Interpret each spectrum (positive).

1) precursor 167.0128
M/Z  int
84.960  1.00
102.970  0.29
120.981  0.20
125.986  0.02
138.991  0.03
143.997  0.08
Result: Reads as inorganic or metal-containing ion. Confidence 0.80. Eluted at 217 s.

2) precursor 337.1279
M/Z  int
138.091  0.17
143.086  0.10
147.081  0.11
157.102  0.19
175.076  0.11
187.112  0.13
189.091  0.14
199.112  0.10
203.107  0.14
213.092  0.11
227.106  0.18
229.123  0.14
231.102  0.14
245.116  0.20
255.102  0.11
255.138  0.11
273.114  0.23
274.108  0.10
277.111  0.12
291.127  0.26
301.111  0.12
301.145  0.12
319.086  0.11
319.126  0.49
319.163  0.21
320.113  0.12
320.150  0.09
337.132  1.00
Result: Losses from the precursor: C6H10O5 to 175.076. Fragments with one fitting formula: 157.102 C12H13+, 143.086 C11H11+, 138.091 C8H12NO+. Eluted at 217 s.

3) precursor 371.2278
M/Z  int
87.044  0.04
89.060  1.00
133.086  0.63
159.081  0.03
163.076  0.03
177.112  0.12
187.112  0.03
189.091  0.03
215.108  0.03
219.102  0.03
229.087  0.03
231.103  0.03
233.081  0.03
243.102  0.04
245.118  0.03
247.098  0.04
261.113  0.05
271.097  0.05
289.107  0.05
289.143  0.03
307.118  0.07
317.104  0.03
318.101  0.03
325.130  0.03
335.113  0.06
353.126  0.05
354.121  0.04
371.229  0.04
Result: Tentatively Octaethylene glycol, OCCOCCOCCOCCOCCOCCOCCOCCO (C16H34O9, [M+H]+). Confidence 0.64. Eluted at 219 s.
Candidates for C16H34O9 [M+H]+, with the chance of each: Octaethylene glycol, OCCOCCOCCOCCOCCOCCOCCOCCO (64%); none of these (36%)
Fragment ions: 371.229 = C16H35O9+ precursor; 177.112 = C8H17O4+; 133.086 = C6H13O3+; 89.060 = C4H9O2+

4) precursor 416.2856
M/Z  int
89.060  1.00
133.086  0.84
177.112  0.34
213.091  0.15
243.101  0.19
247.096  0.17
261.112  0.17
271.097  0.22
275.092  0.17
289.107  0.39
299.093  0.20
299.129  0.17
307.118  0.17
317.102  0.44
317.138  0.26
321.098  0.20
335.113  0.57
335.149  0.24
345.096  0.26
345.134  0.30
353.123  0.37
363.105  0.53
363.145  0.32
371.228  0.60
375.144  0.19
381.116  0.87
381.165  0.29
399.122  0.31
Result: Composition C18H42NO9+; not identified further. A better scan would help confirm this. Much of the strong signal is not assigned to this ion. Eluted at 220 s.

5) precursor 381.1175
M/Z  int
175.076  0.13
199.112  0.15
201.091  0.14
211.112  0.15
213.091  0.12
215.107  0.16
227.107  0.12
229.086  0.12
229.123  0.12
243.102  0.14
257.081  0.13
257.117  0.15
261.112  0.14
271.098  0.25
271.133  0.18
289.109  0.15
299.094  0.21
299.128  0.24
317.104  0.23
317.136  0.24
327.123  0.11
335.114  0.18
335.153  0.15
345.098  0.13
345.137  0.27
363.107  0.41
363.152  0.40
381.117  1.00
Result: Tentative composition C18H21O9+. A better scan would help confirm this. Confidence 0.79. Eluted at 220 s.
Fragment ions: 381.117 = C18H21O9+ precursor; 363.107 = C18H19O8+; 345.098 = C18H17O7+; 271.098 = C16H15O4+; 261.112 = C15H17O4+; 257.117 = C16H17O3+; 257.081 = C15H13O4+; 243.102 = C15H15O3+; 229.123 = C15H17O2+; 229.086 = C14H13O3+; 227.107 = C15H15O2+; 215.107 = C14H15O2+; 213.091 = C14H13O2+; 211.112 = C15H15O+; 201.091 = C13H13O2+; 199.112 = C14H15O+; 175.076 = C11H11O2+

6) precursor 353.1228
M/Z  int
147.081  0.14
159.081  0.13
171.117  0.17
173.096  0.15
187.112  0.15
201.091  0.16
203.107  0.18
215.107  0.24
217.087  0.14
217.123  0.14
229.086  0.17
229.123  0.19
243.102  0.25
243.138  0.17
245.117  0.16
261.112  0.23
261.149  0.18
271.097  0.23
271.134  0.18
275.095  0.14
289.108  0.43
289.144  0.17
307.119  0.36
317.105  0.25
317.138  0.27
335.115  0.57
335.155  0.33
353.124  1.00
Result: Tentative composition C17H21O8+. Confidence 0.60. Eluted at 221 s.
Fragment ions: 353.124 = C17H21O8+ precursor; 289.108 = C16H17O5+; 271.097 = C16H15O4+; 261.112 = C15H17O4+; 245.117 = C15H17O3+; 243.102 = C15H15O3+; 229.123 = C15H17O2+; 229.086 = C14H13O3+; 217.123 = C14H17O2+; 217.087 = C13H13O3+; 215.107 = C14H15O2+; 203.107 = C13H15O2+; 201.091 = C13H13O2+; 187.112 = C13H15O+; 173.096 = C12H13O+; 171.117 = C13H15+; 159.081 = C11H11O+; 147.081 = C10H11O+

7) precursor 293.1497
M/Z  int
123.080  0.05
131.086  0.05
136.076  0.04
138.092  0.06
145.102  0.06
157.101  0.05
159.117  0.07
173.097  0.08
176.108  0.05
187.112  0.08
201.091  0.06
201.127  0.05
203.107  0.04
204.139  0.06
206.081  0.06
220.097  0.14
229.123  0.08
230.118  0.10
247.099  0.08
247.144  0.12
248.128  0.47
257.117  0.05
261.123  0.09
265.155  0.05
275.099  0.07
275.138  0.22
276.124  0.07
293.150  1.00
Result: Ion C15H21N2O4+, likely [M+H]+ of C15H20N2O4; structure open. Confidence 0.72. Eluted at 223 s.
Candidates for C15H20N2O4 [M+H]+, with the chance of each: Bripiodionen, CC(C)C1OC(=C2C(=O)C(CC(N)=O)N=C2O)C=CC1C (6%); Epiderstatin, CC1CC(C)C(O)=NC1=CC(=O)CC1CC(=O)N=C(O)C1 (5%); none of these (89%)
Fragment ions: 293.150 = C15H21N2O4+ precursor; 276.124 = C15H18NO4+; 265.155 = C14H21N2O3+; 261.123 = C14H17N2O3+; 248.128 = C14H18NO3+; 247.144 = C14H19N2O2+; 230.118 = C14H16NO2+; 220.097 = C12H14NO3+; 206.081 = C11H12NO3+; 204.139 = C13H18NO+; 203.107 = C13H15O2+; 201.127 = C14H17O+; 201.091 = C13H13O2+; 187.112 = C13H15O+; 176.108 = C11H14NO+; 173.097 = C12H13O+; 159.117 = C12H15+; 157.101 = C12H13+; 145.102 = C11H13+; 138.092 = C8H12NO+; 136.076 = C8H10NO+; 131.086 = C10H11+; 123.080 = C8H11O+

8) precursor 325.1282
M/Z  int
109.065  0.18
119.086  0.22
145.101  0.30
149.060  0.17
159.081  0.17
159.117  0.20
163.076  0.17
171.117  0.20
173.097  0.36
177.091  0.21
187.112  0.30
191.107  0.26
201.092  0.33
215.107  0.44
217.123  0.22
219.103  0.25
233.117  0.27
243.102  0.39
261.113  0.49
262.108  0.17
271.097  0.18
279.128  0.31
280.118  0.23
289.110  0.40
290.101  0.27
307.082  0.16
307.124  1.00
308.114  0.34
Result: Losses from the precursor: 3 H2O to 271.097, CH2O2 + H2O to 261.113, C6H10O5 to 163.076. Fragments with one fitting formula: 159.117 C12H15+, 145.101 C11H13+, 119.086 C9H11+, 109.065 C7H9O+. Eluted at 226 s.

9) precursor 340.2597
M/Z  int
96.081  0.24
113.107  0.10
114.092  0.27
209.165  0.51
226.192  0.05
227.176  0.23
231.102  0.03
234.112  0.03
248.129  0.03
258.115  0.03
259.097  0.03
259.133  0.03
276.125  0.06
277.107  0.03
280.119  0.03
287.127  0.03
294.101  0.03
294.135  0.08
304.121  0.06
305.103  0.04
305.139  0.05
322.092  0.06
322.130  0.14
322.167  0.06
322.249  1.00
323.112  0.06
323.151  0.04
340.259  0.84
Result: Tentatively O=C1CCCCCNC(=O)CCCCCNC(=O)CCCCCN1 (C18H33N3O3, [M+H]+). Confidence 0.67. Eluted at 228 s.
Candidates, with the chance of each: O=C1CCCCCNC(=O)CCCCCNC(=O)CCCCCN1 as [M+H]+ (67%); 6-[6-(6-aminohexanoylamino)hexanoylamino]hexanoic acid, NCCCCCC(=O)NCCCCCC(=O)NCCCCCC(=O)O as [M+H-H2O]+ (3%); none of these (30%)
Fragment ions: 340.259 = C18H34N3O3+ precursor; 322.249 = C18H32N3O2+; 227.176 = C12H23N2O2+; 226.192 = C12H24N3O+; 209.165 = C12H21N2O+; 114.092 = C6H12NO+; 113.107 = C6H13N2+; 96.081 = C6H10N+

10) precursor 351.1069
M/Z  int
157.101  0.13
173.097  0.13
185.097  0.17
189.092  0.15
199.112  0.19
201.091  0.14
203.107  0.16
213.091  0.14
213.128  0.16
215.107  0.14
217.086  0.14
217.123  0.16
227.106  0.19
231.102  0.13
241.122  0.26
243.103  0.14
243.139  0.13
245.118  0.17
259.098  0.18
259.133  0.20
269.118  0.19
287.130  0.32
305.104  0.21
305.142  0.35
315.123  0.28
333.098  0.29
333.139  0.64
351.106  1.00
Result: Losses from the precursor: H2O to 333.098. Fragments with one fitting formula: 157.101 C12H13+. Eluted at 233 s.

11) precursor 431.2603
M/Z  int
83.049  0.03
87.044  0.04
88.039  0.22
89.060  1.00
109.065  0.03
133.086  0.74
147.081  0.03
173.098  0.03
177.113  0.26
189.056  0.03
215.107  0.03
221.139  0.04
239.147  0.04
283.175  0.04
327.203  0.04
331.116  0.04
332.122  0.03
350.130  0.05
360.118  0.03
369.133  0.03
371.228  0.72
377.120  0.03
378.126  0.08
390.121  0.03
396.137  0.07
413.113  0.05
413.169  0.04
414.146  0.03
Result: Ion C17H39N2O10+, likely [M+NH4]+ of C17H35NO10; structure open. Confidence 0.79. Eluted at 233 s.
Candidates for C17H35NO10 [M+NH4]+, with the chance of each: NC(=O)OCCOCCOCCOCCOCCOCCOCCOCCO (in silico) (22%); none of these (78%)
Fragment ions: 371.228 = C16H35O9+; 327.203 = C14H31O8+; 283.175 = C12H27O7+; 221.139 = C10H21O5+; 177.113 = C8H17O4+; 133.086 = C6H13O3+; 89.060 = C4H9O2+; 88.039 = C3H6NO2+; 87.044 = C4H7O2+

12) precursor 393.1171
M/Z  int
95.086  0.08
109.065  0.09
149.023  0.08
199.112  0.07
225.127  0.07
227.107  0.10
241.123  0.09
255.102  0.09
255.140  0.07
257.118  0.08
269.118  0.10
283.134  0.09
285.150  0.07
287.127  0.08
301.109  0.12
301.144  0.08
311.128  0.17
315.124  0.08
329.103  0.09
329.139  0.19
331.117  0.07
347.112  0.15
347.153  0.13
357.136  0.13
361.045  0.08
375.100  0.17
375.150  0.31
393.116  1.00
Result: Composition C19H21O9+; not identified further. May be an in-source fragment. Confidence 0.92. Eluted at 234 s.
Fragment ions: 393.116 = C19H21O9+ precursor; 347.112 = C18H19O7+; 331.117 = C18H19O6+; 329.103 = C18H17O6+; 287.127 = C17H19O4+; 269.118 = C17H17O3+; 257.118 = C16H17O3+; 255.102 = C16H15O3+; 241.123 = C16H17O2+; 227.107 = C15H15O2+; 225.127 = C16H17O+; 199.112 = C14H15O+; 149.023 = C8H5O3+; 109.065 = C7H9O+; 95.086 = C7H11+

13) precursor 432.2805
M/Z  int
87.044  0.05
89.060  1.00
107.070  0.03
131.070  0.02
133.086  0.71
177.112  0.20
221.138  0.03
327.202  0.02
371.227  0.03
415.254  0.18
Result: Likely Nonaethylene glycol, OCCOCCOCCOCCOCCOCCOCCOCCOCCO (C18H38O10, [M+NH4]+). Confidence 0.88. Eluted at 235 s.
Candidates for C18H38O10 [M+NH4]+, with the chance of each: Nonaethylene glycol, OCCOCCOCCOCCOCCOCCOCCOCCOCCO (88%); none of these (12%)
Fragment ions: 415.254 = C18H39O10+; 177.112 = C8H17O4+ (piece *CCOCCOCCOCCO); 133.086 = C6H13O3+ (piece *CCOCCOCCO); 89.060 = C4H9O2+ (piece *CCOCCO); 87.044 = C4H7O2+

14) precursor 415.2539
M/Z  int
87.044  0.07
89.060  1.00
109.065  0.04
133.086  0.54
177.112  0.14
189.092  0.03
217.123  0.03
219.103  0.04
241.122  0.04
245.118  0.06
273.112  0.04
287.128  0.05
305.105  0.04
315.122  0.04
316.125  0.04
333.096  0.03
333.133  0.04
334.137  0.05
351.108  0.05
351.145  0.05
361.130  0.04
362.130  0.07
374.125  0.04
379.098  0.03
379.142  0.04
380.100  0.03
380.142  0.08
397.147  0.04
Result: Fragments with one fitting formula: 133.086 C6H13O3+, 89.060 C4H9O2+, 87.044 C4H7O2+. Commonly read as 133.086 (polyethylene glycol unit), 89.060 (polyethylene glycol unit), though other structures fit. Tentative formulas, best first: C18H39O10+ (40% of fragment height). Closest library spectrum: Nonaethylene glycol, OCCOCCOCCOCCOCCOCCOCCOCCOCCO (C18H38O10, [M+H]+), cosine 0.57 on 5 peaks; too weak to name it. Eluted at 235 s.

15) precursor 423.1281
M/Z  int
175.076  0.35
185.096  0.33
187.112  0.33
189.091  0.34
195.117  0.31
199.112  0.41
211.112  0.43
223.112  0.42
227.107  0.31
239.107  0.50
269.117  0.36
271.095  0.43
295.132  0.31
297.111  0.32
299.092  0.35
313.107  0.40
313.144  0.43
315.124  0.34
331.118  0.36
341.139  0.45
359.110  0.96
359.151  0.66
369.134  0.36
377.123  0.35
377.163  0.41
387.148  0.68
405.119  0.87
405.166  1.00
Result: Composition C20H23O10+; not identified further. A better scan would help confirm this. Confidence 0.91. Eluted at 236 s.
Fragment ions: 405.119 = C20H21O9+; 377.123 = C19H21O8+; 331.118 = C18H19O6+; 315.124 = C18H19O5+; 313.107 = C18H17O5+; 299.092 = C17H15O5+; 269.117 = C17H17O3+; 239.107 = C16H15O2+; 227.107 = C15H15O2+; 223.112 = C16H15O+; 211.112 = C15H15O+; 199.112 = C14H15O+; 195.117 = C15H15+; 189.091 = C12H13O2+; 187.112 = C13H15O+; 185.096 = C13H13O+; 175.076 = C11H11O2+

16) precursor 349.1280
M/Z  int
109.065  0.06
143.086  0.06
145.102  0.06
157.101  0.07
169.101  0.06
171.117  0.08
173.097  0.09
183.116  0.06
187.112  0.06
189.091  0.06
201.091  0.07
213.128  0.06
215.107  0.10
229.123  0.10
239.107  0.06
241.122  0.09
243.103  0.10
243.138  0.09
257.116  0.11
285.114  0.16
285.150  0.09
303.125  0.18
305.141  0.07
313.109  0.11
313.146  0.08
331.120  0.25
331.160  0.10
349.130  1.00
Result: Ion C18H21O7+, likely [M+H]+ of C18H20O7; structure open. Confidence 0.78. Eluted at 242 s.
Fragment ions: 349.130 = C18H21O7+ precursor; 243.138 = C16H19O2+; 243.103 = C15H15O3+; 241.122 = C16H17O2+; 239.107 = C16H15O2+; 229.123 = C15H17O2+; 215.107 = C14H15O2+; 213.128 = C15H17O+; 201.091 = C13H13O2+; 189.091 = C12H13O2+; 187.112 = C13H15O+; 173.097 = C12H13O+; 171.117 = C13H15+; 169.101 = C13H13+; 157.101 = C12H13+; 145.102 = C11H13+; 143.086 = C11H11+; 109.065 = C7H9O+

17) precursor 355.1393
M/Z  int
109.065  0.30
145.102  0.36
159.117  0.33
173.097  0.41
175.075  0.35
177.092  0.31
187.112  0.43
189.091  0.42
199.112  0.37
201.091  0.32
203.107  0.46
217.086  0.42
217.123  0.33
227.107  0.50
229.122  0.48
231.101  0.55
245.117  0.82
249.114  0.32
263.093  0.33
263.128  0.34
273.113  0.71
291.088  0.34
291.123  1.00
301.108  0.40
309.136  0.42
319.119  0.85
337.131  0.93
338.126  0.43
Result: Losses from the precursor: 2 H2O to 319.119, 3 H2O to 301.108, CH2O2 + H2O to 291.123, C6H12O6 to 175.075. Fragments with one fitting formula: 159.117 C12H15+, 145.102 C11H13+, 109.065 C7H9O+. Eluted at 242 s.

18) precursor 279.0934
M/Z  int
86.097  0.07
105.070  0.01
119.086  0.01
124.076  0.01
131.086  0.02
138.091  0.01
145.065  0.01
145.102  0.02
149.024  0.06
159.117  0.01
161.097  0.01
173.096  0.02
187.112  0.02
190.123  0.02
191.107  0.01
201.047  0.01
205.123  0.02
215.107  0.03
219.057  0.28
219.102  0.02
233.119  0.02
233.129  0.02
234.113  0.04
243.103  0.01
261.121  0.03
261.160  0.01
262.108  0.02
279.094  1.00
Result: Fragments with one fitting formula: 86.097 C5H12N+. Commonly read as 86.097 (leucine or isoleucine immonium), though other structures fit. Eluted at 243 s.

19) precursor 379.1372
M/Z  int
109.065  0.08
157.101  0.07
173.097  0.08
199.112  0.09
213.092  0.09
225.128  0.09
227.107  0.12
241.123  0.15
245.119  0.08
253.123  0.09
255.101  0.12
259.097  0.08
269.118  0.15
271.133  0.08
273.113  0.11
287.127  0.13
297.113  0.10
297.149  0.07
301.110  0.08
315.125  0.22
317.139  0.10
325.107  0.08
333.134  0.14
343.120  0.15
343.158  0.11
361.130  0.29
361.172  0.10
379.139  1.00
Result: Composition C19H23O8+; not identified further. Confidence 0.98. Eluted at 245 s.
Fragment ions: 379.139 = C19H23O8+ precursor; 333.134 = C18H21O6+; 325.107 = C19H17O5+; 317.139 = C18H21O5+; 297.113 = C18H17O4+; 287.127 = C17H19O4+; 273.113 = C16H17O4+; 271.133 = C17H19O3+; 269.118 = C17H17O3+; 259.097 = C15H15O4+; 255.101 = C16H15O3+; 253.123 = C17H17O2+; 241.123 = C16H17O2+; 227.107 = C15H15O2+; 225.128 = C16H17O+; 213.092 = C14H13O2+; 199.112 = C14H15O+; 173.097 = C12H13O+; 157.101 = C12H13+; 109.065 = C7H9O+

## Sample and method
Source given for the study: environmental samples
MS platform: Q Exactive
Preparation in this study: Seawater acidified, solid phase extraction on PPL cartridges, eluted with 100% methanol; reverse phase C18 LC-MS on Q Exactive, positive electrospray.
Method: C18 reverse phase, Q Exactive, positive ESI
Extract: solid phase extraction (PPL), methanol
Material: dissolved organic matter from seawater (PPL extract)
Data set: Lab ETNP 2017 and 2018
